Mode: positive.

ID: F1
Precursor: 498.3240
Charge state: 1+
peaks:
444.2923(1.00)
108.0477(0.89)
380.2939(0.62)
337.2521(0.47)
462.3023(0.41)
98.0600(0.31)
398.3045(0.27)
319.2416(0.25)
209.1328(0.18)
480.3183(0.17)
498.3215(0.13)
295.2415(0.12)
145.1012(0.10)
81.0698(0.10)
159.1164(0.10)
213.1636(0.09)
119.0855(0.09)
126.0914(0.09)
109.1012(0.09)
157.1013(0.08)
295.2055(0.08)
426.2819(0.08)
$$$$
[M+H]+ of C27H47NO5S; best candidate, uncertain: CC(CCC(=O)NCCS(C)=O)C1CCC2C3C(O)CC4CC(O)CCC4(C)C3CC(O)C12C. Likely class: Steroids and steroid derivatives. Retention time: 5.6 min.
Chance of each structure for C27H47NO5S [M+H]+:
  CC(CCC(=O)NCCS(C)=O)C1CCC2C3C(O)CC4CC(O)CCC4(C)C3CC(O)C12C: 0.59
  none of these: 0.41
Peak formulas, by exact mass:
  498.3215 = C27H48NO5S+ precursor
  462.3023 = C27H44NO3S+ loss of 2 H2O
  444.2923 = C27H42NO2S+ loss of 3 H2O
  426.2819 = C27H40NOS+ loss of H8O4
  398.3045 = C26H40NO2+ loss of CH8O3S
  380.2939 = C26H38NO+ loss of CH10O4S
  337.2521 = C24H33O+ loss of C3H15NO4S
  319.2416 = C24H31+ loss of C3H17NO5S
  213.1636 = C16H21+
  209.1328 = C16H17+
  159.1164 = C12H15+
  157.1013 = C12H13+
  145.1012 = C11H13+
  126.0914 = C7H12NO+
  119.0855 = C9H11+
  109.1012 = C8H13+
  108.0477 = C3H10NOS+
  98.0600 = C5H8NO+
  81.0698 = C6H9+

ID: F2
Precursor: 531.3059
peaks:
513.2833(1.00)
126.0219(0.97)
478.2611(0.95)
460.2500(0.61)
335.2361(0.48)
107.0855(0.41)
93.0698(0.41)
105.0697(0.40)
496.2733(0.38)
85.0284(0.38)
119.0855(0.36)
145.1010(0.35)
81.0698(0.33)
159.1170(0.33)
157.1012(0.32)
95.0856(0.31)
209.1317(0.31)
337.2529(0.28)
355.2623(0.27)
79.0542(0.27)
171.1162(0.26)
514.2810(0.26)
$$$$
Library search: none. No confident formula. Mass differences fit NH3 to 514.2810. Fragments with one fitting formula: 171.1162 C13H15+, 159.1170 C12H15+, 157.1012 C12H13+, 145.1010 C11H13+, 119.0855 C9H11+, 107.0855 C8H11+, 105.0697 C8H9+, 95.0856 C7H11+, 93.0698 C7H9+, 85.0284 C4H5O2+, 81.0698 C6H9+, 79.0542 C6H7+. Retention time: 5.6 min.

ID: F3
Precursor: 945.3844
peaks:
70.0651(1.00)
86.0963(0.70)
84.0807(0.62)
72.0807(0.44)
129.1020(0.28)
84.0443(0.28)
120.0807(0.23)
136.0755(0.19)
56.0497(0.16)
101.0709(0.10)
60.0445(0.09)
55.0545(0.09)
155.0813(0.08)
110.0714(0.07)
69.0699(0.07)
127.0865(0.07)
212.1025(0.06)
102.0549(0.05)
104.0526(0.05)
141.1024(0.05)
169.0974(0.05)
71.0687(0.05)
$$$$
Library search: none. No confident formula. Fragments with one fitting formula: 155.0813 C7H11N2O2+, 141.1024 C7H13N2O+, 136.0755 C8H10NO+, 129.1020 C6H13N2O+, 127.0865 C6H11N2O+, 120.0807 C8H10N+, 110.0714 C5H8N3+, 102.0549 C4H8NO2+, 101.0709 C4H9N2O+, 86.0963 C5H12N+, 84.0807 C5H10N+, 84.0443 C4H6NO+, 72.0807 C4H10N+, 70.0651 C4H8N+, 69.0699 C5H9+, 60.0445 C2H6NO+, 56.0497 C3H6N+, 55.0545 C4H7+. Retention time: 5.5 min.

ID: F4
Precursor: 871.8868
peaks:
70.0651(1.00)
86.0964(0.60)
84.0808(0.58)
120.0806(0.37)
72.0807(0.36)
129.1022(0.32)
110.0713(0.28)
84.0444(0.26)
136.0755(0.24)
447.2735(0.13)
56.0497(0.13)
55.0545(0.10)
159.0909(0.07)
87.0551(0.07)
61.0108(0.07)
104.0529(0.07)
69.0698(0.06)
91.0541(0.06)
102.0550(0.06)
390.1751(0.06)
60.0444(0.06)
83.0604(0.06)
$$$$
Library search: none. No confident formula. Fragments with one fitting formula: 136.0755 C8H10NO+, 129.1022 C6H13N2O+, 120.0806 C8H10N+, 110.0713 C5H8N3+, 102.0550 C4H8NO2+, 91.0541 C7H7+, 87.0551 C3H7N2O+, 86.0964 C5H12N+, 84.0808 C5H10N+, 84.0444 C4H6NO+, 83.0604 C4H7N2+, 72.0807 C4H10N+, 70.0651 C4H8N+, 69.0698 C5H9+, 60.0444 C2H6NO+, 56.0497 C3H6N+, 55.0545 C4H7+. Retention time: 5.6 min.

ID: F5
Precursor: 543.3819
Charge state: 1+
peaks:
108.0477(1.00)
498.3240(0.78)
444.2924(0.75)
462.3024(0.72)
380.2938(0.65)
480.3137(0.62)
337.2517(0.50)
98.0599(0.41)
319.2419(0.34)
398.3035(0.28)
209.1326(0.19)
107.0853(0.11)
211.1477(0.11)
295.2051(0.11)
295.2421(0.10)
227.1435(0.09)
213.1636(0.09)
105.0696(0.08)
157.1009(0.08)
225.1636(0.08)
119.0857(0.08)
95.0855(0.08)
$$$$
C29H55N2O5S+; most likely C29H51NO5S as [M+NH4]+. No structure assigned. Likely class: Steroids and steroid derivatives. Retention time: 5.5 min.
Peak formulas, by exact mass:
  498.3240 = C27H48NO5S+ loss of C2H7N
  480.3137 = C27H46NO4S+ loss of C2H9NO
  462.3024 = C27H44NO3S+ loss of C2H11NO2
  444.2924 = C27H42NO2S+ loss of C2H13NO3
  380.2938 = C26H38NO+ loss of C3H17NO4S
  337.2517 = C16H37N2O3S+
  319.2419 = C16H35N2O2S+
  295.2421 = C22H31+
  227.1435 = C16H19O+
  225.1636 = C17H21+
  213.1636 = C16H21+
  211.1477 = C16H19+
  157.1009 = C12H13+
  119.0857 = C9H11+
  108.0477 = C3H10NOS+
  107.0853 = C8H11+
  105.0696 = C8H9+
  98.0599 = C5H8NO+
  95.0855 = C7H11+

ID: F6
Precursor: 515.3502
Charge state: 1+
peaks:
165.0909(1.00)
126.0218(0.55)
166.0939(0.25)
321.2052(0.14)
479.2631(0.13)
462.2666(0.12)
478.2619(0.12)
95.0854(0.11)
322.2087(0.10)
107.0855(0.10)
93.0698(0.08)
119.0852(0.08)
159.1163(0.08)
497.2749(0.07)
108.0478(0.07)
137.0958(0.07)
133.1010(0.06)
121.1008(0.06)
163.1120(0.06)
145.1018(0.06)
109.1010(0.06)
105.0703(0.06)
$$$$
[M+NH4]+ of C27H47NO5S; best candidate, uncertain: CC(CCC(=O)NCCS(C)=O)C1CCC2C3C(O)CC4CC(O)CCC4(C)C3CC(O)C12C. Likely class: Steroids and steroid derivatives. A better scan would help confirm this. Retention time: 5.6 min.
Chance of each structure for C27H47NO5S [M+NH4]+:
  CC(CCC(=O)NCCS(C)=O)C1CCC2C3C(O)CC4CC(O)CCC4(C)C3CC(O)C12C: 0.68
  none of these: 0.32
Peak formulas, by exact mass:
  321.2052 = C19H29O4+ loss of C8H22N2OS
  165.0909 = C10H13O2+
  163.1120 = C11H15O+
  159.1163 = C12H15+
  145.1018 = C11H13+
  137.0958 = C9H13O+
  133.1010 = C10H13+
  126.0218 = C2H8NO3S+
  121.1008 = C9H13+
  119.0852 = C9H11+
  109.1010 = C8H13+
  108.0478 = C3H10NOS+
  107.0855 = C8H11+
  105.0703 = C8H9+
  95.0854 = C7H11+
  93.0698 = C7H9+

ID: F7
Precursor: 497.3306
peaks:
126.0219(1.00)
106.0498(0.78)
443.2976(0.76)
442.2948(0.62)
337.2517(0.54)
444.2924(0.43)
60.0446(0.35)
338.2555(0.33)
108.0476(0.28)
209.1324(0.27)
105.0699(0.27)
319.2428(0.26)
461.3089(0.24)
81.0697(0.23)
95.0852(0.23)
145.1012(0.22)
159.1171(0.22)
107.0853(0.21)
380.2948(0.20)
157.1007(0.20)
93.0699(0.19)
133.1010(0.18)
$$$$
Tentative composition C27H46NO7+. What was isolated is the M+1 isotope of that ion. Retention time: 5.5 min.

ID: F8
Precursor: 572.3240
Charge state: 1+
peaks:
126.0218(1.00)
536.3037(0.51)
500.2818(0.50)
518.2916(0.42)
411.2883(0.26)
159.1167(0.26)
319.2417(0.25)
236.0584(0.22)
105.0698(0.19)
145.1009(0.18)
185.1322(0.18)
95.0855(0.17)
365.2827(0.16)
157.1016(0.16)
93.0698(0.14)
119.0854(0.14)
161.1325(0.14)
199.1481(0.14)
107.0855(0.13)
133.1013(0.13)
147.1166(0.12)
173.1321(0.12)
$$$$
Tentative composition C29H50NO8S+. Likely class: Steroids and steroid derivatives. Retention time: 5.5 min.
Peak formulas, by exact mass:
  536.3037 = C29H46NO6S+ loss of 2 H2O
  518.2916 = C29H44NO5S+ loss of 3 H2O
  500.2818 = C29H42NO4S+ loss of H8O4
  411.2883 = C27H39O3+ loss of C2H11NO5S
  365.2827 = C26H37O+
  236.0584 = C8H14NO5S+
  199.1481 = C15H19+
  185.1322 = C14H17+
  173.1321 = C13H17+
  161.1325 = C12H17+
  159.1167 = C12H15+
  157.1016 = C12H13+
  147.1166 = C11H15+
  145.1009 = C11H13+
  133.1013 = C10H13+
  126.0218 = C2H8NO3S+
  119.0854 = C9H11+
  107.0855 = C8H11+
  105.0698 = C8H9+
  95.0855 = C7H11+
  93.0698 = C7H9+

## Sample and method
Sample origin: Mus musculus
Instrument: Q Exactive
Preparation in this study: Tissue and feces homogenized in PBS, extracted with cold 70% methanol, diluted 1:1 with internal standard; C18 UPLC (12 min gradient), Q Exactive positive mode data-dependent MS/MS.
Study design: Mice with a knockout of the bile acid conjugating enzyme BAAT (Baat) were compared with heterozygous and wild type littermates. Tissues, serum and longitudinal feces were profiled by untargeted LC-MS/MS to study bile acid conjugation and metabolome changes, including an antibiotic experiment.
Run details: material: ileum; extract: 70% methanol
Dataset: BAAT knockout mouse metabolome
Repository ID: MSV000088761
